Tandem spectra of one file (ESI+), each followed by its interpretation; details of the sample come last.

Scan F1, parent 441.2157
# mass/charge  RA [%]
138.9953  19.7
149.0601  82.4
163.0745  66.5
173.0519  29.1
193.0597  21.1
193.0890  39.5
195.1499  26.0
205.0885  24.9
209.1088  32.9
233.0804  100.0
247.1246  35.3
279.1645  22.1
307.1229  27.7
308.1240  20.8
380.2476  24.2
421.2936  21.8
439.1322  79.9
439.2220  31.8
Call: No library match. No confident formula. Precursor loses C6H10O5 to 279.1645. Retention time: 287 s.

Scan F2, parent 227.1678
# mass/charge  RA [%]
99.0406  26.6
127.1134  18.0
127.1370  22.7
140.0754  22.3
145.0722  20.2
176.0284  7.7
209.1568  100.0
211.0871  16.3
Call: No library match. No confident formula. Precursor loses H2O to 209.1568. Small ions: 127.1134 C8H15O+. Retention time: 571 s.

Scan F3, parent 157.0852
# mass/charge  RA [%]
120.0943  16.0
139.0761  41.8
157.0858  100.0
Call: Ion formula probably C8H13O3+. This scan alone may not settle the call. Retention time: 108 s.
Assigned peaks: m/z 139.0761 C8H11O2+ (H2O lost); m/z 157.0858 precursor

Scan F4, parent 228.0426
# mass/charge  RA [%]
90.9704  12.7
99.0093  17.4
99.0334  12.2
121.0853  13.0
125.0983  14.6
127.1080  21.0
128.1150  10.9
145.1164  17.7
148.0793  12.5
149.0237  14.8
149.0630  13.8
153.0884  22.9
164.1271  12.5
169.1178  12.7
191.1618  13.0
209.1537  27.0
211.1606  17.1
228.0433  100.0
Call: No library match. No confident formula. Small ions: 99.0093 C4H3O3+. Retention time: 518 s.

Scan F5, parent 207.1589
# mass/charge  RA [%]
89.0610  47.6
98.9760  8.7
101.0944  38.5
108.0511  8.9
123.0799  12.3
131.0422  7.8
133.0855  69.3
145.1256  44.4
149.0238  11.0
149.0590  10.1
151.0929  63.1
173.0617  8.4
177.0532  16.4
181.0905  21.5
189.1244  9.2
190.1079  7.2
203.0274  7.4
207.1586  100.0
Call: [M+H]+ of C10H22O4; a weak lead is Triethylene glycol monobutyl ether, CCCCOCCOCCOCCO or something close to it. Retention time: 189 s.

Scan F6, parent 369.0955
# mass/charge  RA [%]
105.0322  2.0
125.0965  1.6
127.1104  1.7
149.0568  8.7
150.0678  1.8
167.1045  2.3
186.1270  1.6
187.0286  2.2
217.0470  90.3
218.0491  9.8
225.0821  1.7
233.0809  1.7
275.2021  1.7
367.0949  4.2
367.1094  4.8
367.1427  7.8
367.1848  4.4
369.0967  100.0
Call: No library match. Candidate ion formulas, none certain: C15H17N2O9+, score 0.09. Retention time: 305 s.

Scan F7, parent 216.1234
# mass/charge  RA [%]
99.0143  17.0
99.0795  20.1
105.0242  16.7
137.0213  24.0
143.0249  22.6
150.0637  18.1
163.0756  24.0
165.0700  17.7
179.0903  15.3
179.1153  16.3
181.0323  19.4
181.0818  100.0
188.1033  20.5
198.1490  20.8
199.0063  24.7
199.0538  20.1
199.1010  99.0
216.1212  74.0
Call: Ion formula C10H18NO4+; adduct and structure open. This scan alone may not settle the call. Much of the strong signal is not assigned to this ion. Retention time: 134 s.

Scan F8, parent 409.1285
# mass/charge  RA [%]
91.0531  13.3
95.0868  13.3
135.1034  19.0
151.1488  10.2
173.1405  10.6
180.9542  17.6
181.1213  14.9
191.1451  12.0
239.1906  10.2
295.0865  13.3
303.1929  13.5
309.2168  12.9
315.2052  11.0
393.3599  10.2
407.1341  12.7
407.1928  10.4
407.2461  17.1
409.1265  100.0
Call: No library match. No confident formula. Small ions: 151.1488 C11H19+, 95.0868 C7H11+. Retention time: 346 s.

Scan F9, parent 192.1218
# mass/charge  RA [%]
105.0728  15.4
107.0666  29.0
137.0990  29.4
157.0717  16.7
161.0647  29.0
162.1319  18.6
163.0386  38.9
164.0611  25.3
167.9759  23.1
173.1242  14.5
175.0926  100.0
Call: Ion formula probably C8H18NO4+. Another ion of the same compound would help confirm this. Much of the strong signal is not assigned to this ion. Retention time: 160 s.

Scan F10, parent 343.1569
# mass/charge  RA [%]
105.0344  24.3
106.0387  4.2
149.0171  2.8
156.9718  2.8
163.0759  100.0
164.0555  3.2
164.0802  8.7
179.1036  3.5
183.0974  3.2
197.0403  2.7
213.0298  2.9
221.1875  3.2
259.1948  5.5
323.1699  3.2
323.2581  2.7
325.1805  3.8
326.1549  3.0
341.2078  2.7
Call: Tentatively Di(propylene glycol) dibenzoate, CC(COCC(C)OC(=O)c1ccccc1)OC(=O)c1ccccc1 (C20H22O5, [M+H]+). This scan alone may not settle the call. Retention time: 352 s.
Ranked candidates for C20H22O5 [M+H]+: Di(propylene glycol) dibenzoate, CC(COCC(C)OC(=O)c1ccccc1)OC(=O)c1ccccc1 (53%); 2-(2-benzoyloxypropoxy)propyl benzoate, CC(COC(=O)c1ccccc1)OCC(C)OC(=O)c1ccccc1 (4%); none of these (43%)
Assigned peaks: m/z 105.0344 C7H5O+; m/z 163.0759 C10H11O2+ (C10H12O3 lost)

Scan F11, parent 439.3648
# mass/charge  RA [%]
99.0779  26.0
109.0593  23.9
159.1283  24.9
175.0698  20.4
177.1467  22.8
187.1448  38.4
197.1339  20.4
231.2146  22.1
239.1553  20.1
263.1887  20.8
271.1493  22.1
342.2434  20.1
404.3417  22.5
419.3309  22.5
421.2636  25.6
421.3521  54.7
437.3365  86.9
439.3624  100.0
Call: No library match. No confident formula. Retention time: 502 s.

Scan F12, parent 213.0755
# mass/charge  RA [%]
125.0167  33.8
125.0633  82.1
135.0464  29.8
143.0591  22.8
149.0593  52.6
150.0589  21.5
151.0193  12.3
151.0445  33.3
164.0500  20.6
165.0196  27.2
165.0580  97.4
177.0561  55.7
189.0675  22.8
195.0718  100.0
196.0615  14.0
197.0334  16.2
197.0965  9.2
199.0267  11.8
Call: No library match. No confident formula. Precursor loses 2 H2O to 177.0561, CH2O2 + H2O to 149.0593. Retention time: 76 s.

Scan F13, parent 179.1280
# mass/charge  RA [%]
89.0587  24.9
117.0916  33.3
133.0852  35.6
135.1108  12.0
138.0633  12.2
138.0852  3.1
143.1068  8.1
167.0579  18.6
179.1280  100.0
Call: Tentatively 2-(2-(2-ethoxyethoxy)ethoxy)ethanol, COCCOCCOCCOC (C8H18O4, [M+H]+). Class: Organooxygen compounds. Retention time: 122 s.
Ranked candidates for C8H18O4 [M+H]+: 2-(2-(2-ethoxyethoxy)ethoxy)ethanol, COCCOCCOCCOC (69%); none of these (31%)
Assigned peaks: m/z 89.0587 C4H9O2+ (C4H10O2 lost); m/z 117.0916 C6H13O2+ (C2H6O2 lost); m/z 133.0852 C6H13O3+ (C2H6O lost); m/z 143.1068 C8H15O2+ (2 H2O lost); m/z 179.1280 precursor

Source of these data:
Organism or sample type: Homo sapiens
MS platform: maXis
Preparation in this study: Swabs extracted with 80% methanol containing sulfamethazine, sonicated, incubated, lyophilised; reverse-phase C18 LC-MS/MS on a maXis II QTOF, positive electrospray.
This injection: treatment: decomposition of donor body outdoors; clinical group: deceased; material: skin swab; method: reverse phase C18, positive ESI, maXis II; extract: 80% methanol
Project: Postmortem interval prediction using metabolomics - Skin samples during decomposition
